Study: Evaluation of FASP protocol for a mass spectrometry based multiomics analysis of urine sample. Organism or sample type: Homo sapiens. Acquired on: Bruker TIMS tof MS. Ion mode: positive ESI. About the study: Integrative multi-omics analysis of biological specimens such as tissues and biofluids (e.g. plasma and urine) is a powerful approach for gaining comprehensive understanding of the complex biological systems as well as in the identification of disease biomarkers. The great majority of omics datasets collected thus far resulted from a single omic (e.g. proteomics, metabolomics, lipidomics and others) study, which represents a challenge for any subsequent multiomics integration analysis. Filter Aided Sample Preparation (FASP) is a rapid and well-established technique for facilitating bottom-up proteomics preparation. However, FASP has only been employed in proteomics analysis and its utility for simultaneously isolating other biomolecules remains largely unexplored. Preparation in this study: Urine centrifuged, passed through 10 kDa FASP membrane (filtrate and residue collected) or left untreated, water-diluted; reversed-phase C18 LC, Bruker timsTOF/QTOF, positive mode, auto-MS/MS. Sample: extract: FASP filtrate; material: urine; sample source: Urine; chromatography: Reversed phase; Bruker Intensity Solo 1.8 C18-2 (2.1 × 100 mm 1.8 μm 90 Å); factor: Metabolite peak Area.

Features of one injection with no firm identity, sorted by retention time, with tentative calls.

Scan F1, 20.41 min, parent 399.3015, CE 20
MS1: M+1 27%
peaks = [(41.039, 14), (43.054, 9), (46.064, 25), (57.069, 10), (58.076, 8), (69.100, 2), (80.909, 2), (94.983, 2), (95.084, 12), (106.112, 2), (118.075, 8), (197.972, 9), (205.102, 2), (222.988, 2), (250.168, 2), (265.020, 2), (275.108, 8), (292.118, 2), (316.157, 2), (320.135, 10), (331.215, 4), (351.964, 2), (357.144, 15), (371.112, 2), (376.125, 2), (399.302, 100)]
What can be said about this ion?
Fragments with one fitting formula: 57.069 C4H9+, 46.064 C2H8N+, 43.054 C3H7+, 41.039 C3H5+.

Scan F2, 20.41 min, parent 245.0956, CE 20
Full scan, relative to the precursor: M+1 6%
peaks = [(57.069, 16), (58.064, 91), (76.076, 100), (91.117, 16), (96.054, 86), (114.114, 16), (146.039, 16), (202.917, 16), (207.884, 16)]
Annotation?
Fragments with one fitting formula: 76.076 C3H10NO+, 58.064 C3H8N+, 57.069 C4H9+.

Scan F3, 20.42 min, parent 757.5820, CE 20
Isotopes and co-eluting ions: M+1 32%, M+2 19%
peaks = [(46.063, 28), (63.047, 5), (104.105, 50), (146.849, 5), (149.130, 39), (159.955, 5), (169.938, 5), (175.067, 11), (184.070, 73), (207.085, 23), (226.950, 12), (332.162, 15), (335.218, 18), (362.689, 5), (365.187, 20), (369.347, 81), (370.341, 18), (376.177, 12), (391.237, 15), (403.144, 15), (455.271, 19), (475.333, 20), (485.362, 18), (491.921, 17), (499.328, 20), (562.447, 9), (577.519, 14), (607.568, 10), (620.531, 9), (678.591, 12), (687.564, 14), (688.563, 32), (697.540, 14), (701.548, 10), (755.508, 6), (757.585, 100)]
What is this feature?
A weak lead: SM 37:3;O3, C42H81N2O7P, [M+H]+. Estimated probability 0.58.
Assigned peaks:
46.063 C2H8N+
104.105 C5H14NO+
499.328 C26H48N2O5P+
620.531 C35H75NO5P+
688.563 C39H79NO6P+ loss of C3H3NO
757.585 C42H82N2O7P+ precursor

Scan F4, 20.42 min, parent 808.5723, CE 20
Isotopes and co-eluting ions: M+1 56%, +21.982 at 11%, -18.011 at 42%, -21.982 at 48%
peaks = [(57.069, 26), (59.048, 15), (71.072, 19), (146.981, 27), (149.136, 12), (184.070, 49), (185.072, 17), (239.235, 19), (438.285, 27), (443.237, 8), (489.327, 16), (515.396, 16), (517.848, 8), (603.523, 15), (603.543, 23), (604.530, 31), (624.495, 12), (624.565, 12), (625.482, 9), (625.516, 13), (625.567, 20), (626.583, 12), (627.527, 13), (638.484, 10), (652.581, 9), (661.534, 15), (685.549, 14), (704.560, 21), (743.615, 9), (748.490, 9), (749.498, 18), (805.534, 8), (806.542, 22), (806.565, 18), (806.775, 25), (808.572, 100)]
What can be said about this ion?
Losses from the precursor: C3H9N to 749.498. Fragments with one fitting formula: 59.048 C3H7O+, 57.069 C4H9+.

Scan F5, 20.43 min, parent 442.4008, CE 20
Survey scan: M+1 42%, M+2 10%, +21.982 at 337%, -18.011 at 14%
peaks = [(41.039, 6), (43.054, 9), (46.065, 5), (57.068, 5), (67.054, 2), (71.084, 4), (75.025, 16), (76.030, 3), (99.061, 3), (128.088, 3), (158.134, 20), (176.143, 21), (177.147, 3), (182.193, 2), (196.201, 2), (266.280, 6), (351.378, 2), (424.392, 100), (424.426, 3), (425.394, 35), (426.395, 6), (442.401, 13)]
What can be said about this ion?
Losses from the precursor: H2O to 424.392. Fragments with one fitting formula: 46.065 C2H8N+, 43.054 C3H7+, 41.039 C3H5+.

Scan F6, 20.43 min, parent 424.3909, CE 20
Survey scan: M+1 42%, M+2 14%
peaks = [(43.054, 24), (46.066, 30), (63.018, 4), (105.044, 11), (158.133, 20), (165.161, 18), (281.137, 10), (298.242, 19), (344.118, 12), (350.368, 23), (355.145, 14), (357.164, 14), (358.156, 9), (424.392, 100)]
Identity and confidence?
Fragments with one fitting formula: 46.066 C2H8N+, 43.054 C3H7+.

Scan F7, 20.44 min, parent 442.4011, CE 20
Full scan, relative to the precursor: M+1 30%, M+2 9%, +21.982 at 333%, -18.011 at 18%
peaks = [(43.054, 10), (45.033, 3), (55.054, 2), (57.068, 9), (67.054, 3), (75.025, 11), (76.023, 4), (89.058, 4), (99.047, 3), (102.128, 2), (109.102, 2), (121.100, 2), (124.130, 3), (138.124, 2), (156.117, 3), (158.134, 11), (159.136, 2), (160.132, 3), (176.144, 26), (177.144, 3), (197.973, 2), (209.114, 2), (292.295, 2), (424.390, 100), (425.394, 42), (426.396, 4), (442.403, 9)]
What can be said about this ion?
Losses from the precursor: H2O to 424.390. Fragments with one fitting formula: 57.068 C4H9+, 43.054 C3H7+.

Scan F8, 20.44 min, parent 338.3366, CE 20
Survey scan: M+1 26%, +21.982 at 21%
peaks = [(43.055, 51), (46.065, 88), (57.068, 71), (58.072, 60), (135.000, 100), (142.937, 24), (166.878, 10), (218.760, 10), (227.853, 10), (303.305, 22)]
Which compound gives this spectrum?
The ion is C22H44NO+. A better scan would help confirm this. Estimated probability 0.93.
Assigned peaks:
43.055 C3H7+
46.065 C2H8N+
57.068 C4H9+
303.305 C22H39+ loss of H2O + NH3

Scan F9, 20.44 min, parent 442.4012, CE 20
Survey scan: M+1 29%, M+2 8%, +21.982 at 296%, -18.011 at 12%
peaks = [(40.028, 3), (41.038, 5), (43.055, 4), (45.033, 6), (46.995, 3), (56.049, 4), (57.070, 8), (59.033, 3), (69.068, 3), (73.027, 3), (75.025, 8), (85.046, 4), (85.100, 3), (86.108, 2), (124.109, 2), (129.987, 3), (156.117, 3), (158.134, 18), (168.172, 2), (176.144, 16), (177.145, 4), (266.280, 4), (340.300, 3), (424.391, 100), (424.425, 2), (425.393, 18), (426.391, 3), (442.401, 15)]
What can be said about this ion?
Losses from the precursor: H2O to 424.391. Formula candidates: C30H52NO+ (score 0.92, explains 60%). Top candidate: [M+H]+ of C30H51NO. Assuming C30H52NO+: assigned ions: 424.391 C30H50N+, 176.144 C12H18N+, 57.070 C4H9+, 45.033 C2H5O+, 43.055 C3H7+, 41.038 C3H5+.

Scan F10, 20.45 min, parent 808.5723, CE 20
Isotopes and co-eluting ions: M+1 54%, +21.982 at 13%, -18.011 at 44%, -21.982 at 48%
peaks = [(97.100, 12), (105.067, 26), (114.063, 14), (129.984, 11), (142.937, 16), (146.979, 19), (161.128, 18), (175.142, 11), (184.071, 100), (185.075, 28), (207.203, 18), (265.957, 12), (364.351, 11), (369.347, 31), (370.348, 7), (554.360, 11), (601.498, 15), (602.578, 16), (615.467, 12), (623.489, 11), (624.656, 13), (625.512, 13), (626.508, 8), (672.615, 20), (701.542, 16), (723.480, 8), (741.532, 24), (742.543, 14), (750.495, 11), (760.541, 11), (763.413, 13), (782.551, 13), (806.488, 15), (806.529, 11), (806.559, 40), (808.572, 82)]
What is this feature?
Ion formula probably C44H84NNaO8P+. Another ion of the same compound would help confirm this. Estimated probability 0.68.
Assigned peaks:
97.100 C7H13+
750.495 C40H74NNaO8P+ loss of C4H10
808.572 C44H84NNaO8P+ precursor

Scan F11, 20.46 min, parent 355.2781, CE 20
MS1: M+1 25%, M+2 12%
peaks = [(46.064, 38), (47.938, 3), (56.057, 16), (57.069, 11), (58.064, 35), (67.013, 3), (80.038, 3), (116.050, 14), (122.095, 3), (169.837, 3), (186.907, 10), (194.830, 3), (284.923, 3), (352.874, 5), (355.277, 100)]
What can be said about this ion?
Fragments with one fitting formula: 58.064 C3H8N+, 57.069 C4H9+, 46.064 C2H8N+.

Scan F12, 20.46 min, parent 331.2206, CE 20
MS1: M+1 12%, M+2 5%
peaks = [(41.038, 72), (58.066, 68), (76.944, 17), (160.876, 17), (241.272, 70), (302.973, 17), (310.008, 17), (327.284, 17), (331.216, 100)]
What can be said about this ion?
Fragments with one fitting formula: 58.066 C3H8N+, 41.038 C3H5+.

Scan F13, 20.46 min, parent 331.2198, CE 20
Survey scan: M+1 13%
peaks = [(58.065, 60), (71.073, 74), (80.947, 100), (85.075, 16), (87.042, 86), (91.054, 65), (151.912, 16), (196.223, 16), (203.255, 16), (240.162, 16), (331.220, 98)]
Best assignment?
Fragments with one fitting formula: 87.042 C4H7O2+, 85.075 C4H9N2+, 58.065 C3H8N+.

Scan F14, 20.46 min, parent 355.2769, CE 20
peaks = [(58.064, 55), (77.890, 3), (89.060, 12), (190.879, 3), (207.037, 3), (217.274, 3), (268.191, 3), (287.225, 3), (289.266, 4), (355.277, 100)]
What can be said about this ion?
Fragments with one fitting formula: 89.060 C4H9O2+, 58.064 C3H8N+. Often a marker: 89.060 (polyethylene glycol unit); isomers are possible.

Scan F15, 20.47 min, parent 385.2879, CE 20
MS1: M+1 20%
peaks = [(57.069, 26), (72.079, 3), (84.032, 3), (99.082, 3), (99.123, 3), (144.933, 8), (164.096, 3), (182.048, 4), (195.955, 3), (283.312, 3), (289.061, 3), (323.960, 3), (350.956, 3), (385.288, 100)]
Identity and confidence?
Fragments with one fitting formula: 72.079 C4H10N+, 57.069 C4H9+.
